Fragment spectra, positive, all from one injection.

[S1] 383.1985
#1 351.168	13
#2 251.155	30 = C17H19N2+
#3 250.141	11
#4 249.140	16
#5 235.122	12 = C16H15N2+
#6 234.076	12 = C12H12NO4+
#7 224.125	28
#8 223.123	100 = C15H15N2+
#9 221.109	21
#10 194.098	17
#11 182.092	10
#12 180.078	12 = C10H12O3+•
#13 178.089	10
#14 172.098	11
#15 170.096	29 = C12H12N+
#16 168.082	11
#17 144.081	49 = C10H10N+
#18 130.063	12
Interpretation: Ion formula probably C22H27N2O4+. (p = 0.55). Observed at 5.7 min.
Candidates for C22H26N2O4 [M+H]+, with the chance of each: CC=C1C[N+]2([O-])CCc3c([nH]c4ccccc34)C2CC1C(=COC)C(=O)OC, p=14% | C=CC1C[N+]2([O-])CCc3c([nH]c4ccccc34)C2CC1C(=COC)C(=O)OC, p=6% | not listed, p=80%

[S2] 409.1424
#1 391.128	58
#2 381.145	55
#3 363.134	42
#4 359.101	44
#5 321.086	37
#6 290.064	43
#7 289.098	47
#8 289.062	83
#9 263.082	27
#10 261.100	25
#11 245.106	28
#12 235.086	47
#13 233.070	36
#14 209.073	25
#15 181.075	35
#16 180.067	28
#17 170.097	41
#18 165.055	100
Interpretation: Likely metal adduct ion. (p = 0.59). Observed at 5.8 min.

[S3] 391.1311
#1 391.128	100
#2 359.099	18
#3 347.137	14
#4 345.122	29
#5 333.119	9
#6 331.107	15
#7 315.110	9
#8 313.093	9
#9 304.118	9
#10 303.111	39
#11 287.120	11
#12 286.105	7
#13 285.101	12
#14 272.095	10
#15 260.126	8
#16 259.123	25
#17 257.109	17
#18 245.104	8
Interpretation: Likely formula C22H18N2O5 ([M+H]+, ion C22H19N2O5+). Observed at 6.0 min.

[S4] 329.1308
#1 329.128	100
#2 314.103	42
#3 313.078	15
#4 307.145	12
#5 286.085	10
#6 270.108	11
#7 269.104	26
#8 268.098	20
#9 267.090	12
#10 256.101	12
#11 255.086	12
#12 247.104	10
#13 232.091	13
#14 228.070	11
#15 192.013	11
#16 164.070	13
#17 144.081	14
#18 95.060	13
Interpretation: Ion formula C21H17N2O2+; adduct and structure open. Another ion of the same compound would help confirm this. Observed at 6.1 min.

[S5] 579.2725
#1 577.256	7
#2 308.126	11 = C16H20O6+•
#3 241.125	11
#4 240.123	100 = C12H18NO4+
#5 223.115	14
#6 222.113	33 = C12H16NO3+
#7 211.099	15 = C14H13NO+•
#8 208.097	28 = C11H14NO3+
#9 204.106	8
#10 194.092	10
#11 193.086	19 = C11H13O3+
#12 180.097	11
#13 179.071	60
#14 164.076	7
#15 163.082	7
#16 162.091	8 = C10H12NO+
#17 147.039	8
#18 145.062	7
Interpretation: Ion formula probably C32H39N2O8+. (p = 0.56). Observed at 6.2 min.

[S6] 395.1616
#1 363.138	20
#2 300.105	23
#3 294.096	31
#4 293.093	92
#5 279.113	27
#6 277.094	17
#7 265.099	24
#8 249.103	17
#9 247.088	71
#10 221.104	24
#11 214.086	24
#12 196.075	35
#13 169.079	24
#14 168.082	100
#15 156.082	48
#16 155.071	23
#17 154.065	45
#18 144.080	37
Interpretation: Probably not a sample metabolite as such: calcium adduct ion, CaC15H32N2O5Cl+. (p = 0.60). Observed at 7.4 min.

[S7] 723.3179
#1 551.207	5 = C35H27N4O3+
#2 404.980	5
#3 374.157	29
#4 373.151	100
#5 341.126	6 = C20H18N2NaO2+
#6 326.283	5
#7 319.111	7 = C24H15O+
#8 309.059	5 = C13H10N4NaO4+
#9 302.098	16
#10 301.094	72 = C17H14N2NaO2+
#11 289.097	6 = C18H13N2O2+
#12 282.123	4
#13 281.130	17
#14 280.116	12
#15 279.113	29 = C17H15N2O2+
#16 255.297	4
#17 232.959	5
#18 142.140	6
Interpretation: Likely formula C21H22N2O3 ([2M+Na]+, ion C42H44N4NaO6+). Another ion of the same compound would help confirm this. (p = 0.79). Observed at 8.2 min.

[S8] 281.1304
#1 265.094	8
#2 251.082	7 = C15H11N2O2+ (C2H6 lost)
#3 249.101	9 = C16H13N2O+ (CH4O lost)
#4 235.082	7
#5 222.110	26
#6 221.108	100 = C15H13N2+ (C2H4O2 lost)
#7 220.100	10
#8 219.090	12
#9 208.095	7
#10 207.088	7
#11 206.083	25 = C14H10N2+•
#12 191.071	8
#13 181.080	9
#14 168.081	13 = C12H10N+
#15 151.969	7
#16 144.080	9
#17 141.063	7
#18 126.125	7
Interpretation: Ion formula probably C17H17N2O2+. (p = 0.57). Observed at 8.3 min.
Candidates for C17H16N2O2 [M+H]+, with the chance of each: COC(=O)C(C)c1ccc(-c2cn3ccccc3n2)cc1 (in silico), p=11% | not listed, p=89%

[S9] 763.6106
#1 732.426	6
#2 647.802	8
#3 498.906	7
#4 396.062	8
#5 395.286	8
#6 394.299	16
#7 393.405	7
#8 393.297	100 = C22H42NaO4+
#9 378.818	6
#10 373.280	7
#11 347.412	7
#12 294.936	12
#13 281.174	7 = C16H25O4+
#14 226.951	12
#15 225.278	6
#16 200.954	7
#17 187.888	7
#18 183.182	8
Interpretation: Likely formula C22H42O4 ([2M+Na]+, ion C44H84NaO8+). Class: Fatty Acyls. Another ion of the same compound would help confirm this. (p = 0.86). Observed at 12.5 min.

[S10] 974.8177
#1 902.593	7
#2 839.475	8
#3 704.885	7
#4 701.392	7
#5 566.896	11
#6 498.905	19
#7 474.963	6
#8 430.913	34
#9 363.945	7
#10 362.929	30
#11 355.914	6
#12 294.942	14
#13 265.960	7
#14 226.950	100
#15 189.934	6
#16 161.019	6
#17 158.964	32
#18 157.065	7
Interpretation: Ion formula probably C63H108NO6+. Some main peaks are unassigned, so the spectrum may be mixed. Observed at 13.8 min.

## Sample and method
Sample origin: Psychotria acuminata
Instrument: impact
Preparation in this study: Plant extracts analysed at 10x, 20x or 100x dilution by LC-MS/MS on a Bruker impact QTOF.
Dose: 100x dilution
Material: plant extract
Project: Psychotria Plant Extracts
Keywords: Psychotria, Plant
